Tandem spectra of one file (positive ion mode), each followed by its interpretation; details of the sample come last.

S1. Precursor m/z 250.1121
95.0861 (20) 134.0463 (44)[C5H4N5+] 165.0231 (28)
182.0497 (999)[C6H8N5S+ (loss of C5H8)] 194.0496 (162)[C7H8N5S+ (loss of C4H8)] 250.1122 (569)[precursor]
Interpretation: Tentatively N-(3-methylbut-2-enyl)-2-methylsulfanyl-7H-purin-6-amine, CSc1nc(NCC=C(C)C)c2[nH]cnc2n1 (C11H15N5S, [M+H]+). Confidence 0.61. Retention 430 s.
Ranked candidates for C11H15N5S [M+H]+: N-(3-methylbut-2-enyl)-2-methylsulfanyl-7H-purin-6-amine, CSc1nc(NCC=C(C)C)c2[nH]cnc2n1: 61%; other: 39%

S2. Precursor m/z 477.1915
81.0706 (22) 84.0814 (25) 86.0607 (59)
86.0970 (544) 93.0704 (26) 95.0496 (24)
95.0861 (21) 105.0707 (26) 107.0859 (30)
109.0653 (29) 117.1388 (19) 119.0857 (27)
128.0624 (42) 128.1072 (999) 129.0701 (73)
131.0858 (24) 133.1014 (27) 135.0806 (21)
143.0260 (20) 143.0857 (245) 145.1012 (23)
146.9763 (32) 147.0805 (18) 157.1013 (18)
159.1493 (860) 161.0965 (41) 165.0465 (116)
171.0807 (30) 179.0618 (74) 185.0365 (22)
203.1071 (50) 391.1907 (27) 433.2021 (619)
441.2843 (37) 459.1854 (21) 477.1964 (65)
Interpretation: Mass differences fit CO2 to 433.2021. Low-mass fragments fit 159.1493 C8H19N2O+, 143.0857 C11H11+, 129.0701 C10H9+, 128.1072 C7H14NO+, 86.0970 C5H12N+, 86.0607 C4H8NO+. Ranked ion formulas (unconfirmed): C21H29N6O5S+ (95% of fragment height). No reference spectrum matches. Retention 431 s.

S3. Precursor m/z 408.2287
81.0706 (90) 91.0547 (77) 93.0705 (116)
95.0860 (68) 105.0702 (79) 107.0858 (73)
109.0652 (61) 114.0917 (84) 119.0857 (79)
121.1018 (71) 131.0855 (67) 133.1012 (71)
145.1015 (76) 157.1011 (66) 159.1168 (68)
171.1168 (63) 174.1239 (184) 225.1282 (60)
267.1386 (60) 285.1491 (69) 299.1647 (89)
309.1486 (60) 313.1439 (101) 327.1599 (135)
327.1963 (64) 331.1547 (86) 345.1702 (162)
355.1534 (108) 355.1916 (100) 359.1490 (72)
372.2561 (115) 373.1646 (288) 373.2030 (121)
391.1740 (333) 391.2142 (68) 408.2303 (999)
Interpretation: Low-mass fragments fit 174.1239 C7H16N3O2+, 171.1168 C13H15+, 159.1168 C12H15+, 131.0855 C10H11+, 121.1018 C9H13+, 119.0857 C9H11+, 114.0917 C6H12NO+, 109.0652 C7H9O+, 107.0858 C8H11+, 105.0702 C8H9+, 95.0860 C7H11+, 93.0705 C7H9+, 91.0547 C7H7+, 81.0706 C6H9+. No confident formula. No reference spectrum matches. Retention 431 s.

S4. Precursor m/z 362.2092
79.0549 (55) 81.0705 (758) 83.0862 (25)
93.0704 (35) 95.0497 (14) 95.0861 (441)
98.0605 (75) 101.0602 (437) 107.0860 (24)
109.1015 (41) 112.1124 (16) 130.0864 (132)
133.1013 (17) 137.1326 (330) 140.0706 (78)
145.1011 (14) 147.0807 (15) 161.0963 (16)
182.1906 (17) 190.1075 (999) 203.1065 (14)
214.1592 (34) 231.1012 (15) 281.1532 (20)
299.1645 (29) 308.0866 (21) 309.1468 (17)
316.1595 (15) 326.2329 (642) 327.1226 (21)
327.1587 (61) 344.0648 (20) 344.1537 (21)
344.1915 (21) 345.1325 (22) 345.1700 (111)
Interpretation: Mass differences fit HCl to 326.2329. Low-mass fragments fit 140.0706 C7H10NO2+, 137.1326 C10H17+, 130.0864 C6H12NO2+, 101.0602 C5H9O2+, 98.0605 C5H8NO+, 95.0861 C7H11+, 81.0705 C6H9+, 79.0549 C6H7+. No confident formula. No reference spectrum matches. Retention 432 s.

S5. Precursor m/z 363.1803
81.0705 (906)[C6H9+] 82.0739 (361) 93.0703 (217)[C7H9+]
95.0860 (602)[C7H11+] 96.0894 (212) 101.0601 (543)[C5H9O2+]
105.0702 (227)[C8H9+] 107.0860 (232)[C8H11+] 109.0650 (211)[C7H9O+]
119.0857 (200)[C9H11+] 133.1011 (202) 137.1325 (258)[C10H17+]
138.1358 (276) 145.1011 (209) 157.1012 (247)[C12H13+]
171.1169 (297)[C13H15+] 173.0962 (250)[C12H13O+] 190.1075 (793)
191.1107 (737) 197.1326 (207)[C15H17+] 215.1068 (213)[C14H15O2+]
225.1270 (227) 239.1434 (226)[C17H19O+] 243.1385 (232)[C16H19O2+]
257.1541 (263)[C17H21O2+] 271.1695 (243)[C18H23O2+ (loss of C2H4O4)] 281.1539 (226)[C19H21O2+ (loss of CH6O4)]
285.1488 (300)[C18H21O3+ (loss of C2H6O3)] 299.1013 (210) 299.1645 (545)[C19H23O3+ (loss of CH2O2 + H2O)]
303.1592 (433)[C18H23O4+ (loss of C2H4O2)] 317.1747 (443)[C19H25O4+ (loss of CH2O2)] 327.1586 (376)
327.2358 (999) 345.1700 (800)[C20H25O5+ (loss of H2O)] 363.1806 (842)[precursor]
Interpretation: Likely formula C20H26O6 ([M+H]+, ion C20H27O6+). Confidence 0.93. Retention 432 s.

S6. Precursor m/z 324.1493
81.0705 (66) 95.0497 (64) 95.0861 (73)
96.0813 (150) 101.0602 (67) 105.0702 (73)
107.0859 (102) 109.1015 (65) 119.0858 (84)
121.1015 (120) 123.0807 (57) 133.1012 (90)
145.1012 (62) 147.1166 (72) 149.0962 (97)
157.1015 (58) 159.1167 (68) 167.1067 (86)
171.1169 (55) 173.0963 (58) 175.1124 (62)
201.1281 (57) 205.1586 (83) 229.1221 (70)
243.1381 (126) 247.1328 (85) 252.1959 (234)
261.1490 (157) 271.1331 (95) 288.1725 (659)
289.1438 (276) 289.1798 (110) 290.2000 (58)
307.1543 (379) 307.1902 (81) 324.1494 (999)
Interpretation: Mass differences fit HCl to 288.1725. Low-mass fragments fit 171.1169 C13H15+, 157.1015 C12H13+, 149.0962 C10H13O+, 123.0807 C8H11O+, 121.1015 C9H13+, 119.0858 C9H11+, 109.1015 C8H13+, 107.0859 C8H11+, 105.0702 C8H9+, 101.0602 C5H9O2+, 96.0813 C6H10N+, 95.0861 C7H11+, 95.0497 C6H7O+, 81.0705 C6H9+. No confident formula. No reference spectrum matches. Retention 433 s.

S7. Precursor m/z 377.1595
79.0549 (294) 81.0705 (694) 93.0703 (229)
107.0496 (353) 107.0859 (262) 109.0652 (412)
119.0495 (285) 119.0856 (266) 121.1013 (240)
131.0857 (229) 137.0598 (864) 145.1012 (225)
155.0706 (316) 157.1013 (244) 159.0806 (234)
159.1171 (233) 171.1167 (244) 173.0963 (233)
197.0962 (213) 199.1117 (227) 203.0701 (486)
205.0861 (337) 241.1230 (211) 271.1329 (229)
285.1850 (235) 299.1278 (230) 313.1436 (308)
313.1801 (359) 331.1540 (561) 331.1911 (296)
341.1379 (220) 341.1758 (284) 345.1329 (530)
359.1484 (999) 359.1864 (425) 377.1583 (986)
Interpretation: Mass differences fit CH2O2 to 331.1540, CH2O2 + H2O to 313.1436, C6H12O6 to 197.0962. Low-mass fragments fit 159.1171 C12H15+, 157.1013 C12H13+, 155.0706 C8H11O3+, 131.0857 C10H11+, 121.1013 C9H13+, 119.0856 C9H11+, 109.0652 C7H9O+, 107.0859 C8H11+, 107.0496 C7H7O+, 93.0703 C7H9+, 81.0705 C6H9+, 79.0549 C6H7+. No confident formula. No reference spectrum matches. Retention 435 s.

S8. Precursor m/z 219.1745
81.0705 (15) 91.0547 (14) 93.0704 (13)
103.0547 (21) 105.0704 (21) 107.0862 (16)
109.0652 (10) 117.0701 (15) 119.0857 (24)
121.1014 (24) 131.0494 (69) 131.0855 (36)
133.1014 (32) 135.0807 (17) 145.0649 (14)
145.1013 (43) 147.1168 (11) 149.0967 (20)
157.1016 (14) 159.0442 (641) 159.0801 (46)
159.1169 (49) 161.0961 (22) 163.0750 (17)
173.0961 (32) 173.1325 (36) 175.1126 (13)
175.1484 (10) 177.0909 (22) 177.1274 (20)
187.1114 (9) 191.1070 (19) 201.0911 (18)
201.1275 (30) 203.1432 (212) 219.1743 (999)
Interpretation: Ion formula C15H23O+; adduct and structure open. Retention 437 s.

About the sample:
Source given for the study: environmental samples
Mass spectrometer: Q Exactive
Preparation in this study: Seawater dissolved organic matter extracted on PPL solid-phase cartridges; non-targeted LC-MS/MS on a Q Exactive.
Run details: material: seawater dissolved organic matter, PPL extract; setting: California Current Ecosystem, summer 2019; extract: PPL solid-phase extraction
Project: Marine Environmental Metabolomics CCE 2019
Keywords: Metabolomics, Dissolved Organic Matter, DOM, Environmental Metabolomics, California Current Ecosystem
